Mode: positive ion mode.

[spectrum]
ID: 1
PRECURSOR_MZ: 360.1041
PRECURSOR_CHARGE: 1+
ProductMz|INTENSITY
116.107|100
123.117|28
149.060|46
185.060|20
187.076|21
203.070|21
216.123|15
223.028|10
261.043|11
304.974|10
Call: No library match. Candidate ion formulas, none certain: C13H18N3O9+ 0.53. If right, neutral C13H17N3O9, [M+H]+. Assuming C13H18N3O9+: main product ions: 216.123 C10H18NO4+, 203.070 C12H11O3+, 187.076 C12H11O2+, 185.060 C12H9O2+, 149.060 C9H9O2+, 123.117 C9H15+, 116.107 C6H14NO+. RT 113 s.

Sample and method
Organism or sample type: Alternaria
Acquired on: Q Exactive
Preparation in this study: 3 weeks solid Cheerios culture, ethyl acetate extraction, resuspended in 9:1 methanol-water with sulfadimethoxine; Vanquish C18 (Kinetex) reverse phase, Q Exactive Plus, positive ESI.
Time: 3 weeks
Material: fungal culture extract
Method: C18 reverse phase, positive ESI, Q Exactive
Extract: ethyl acetate
Title: Chemical and Genetic Fungal Diversity
Repository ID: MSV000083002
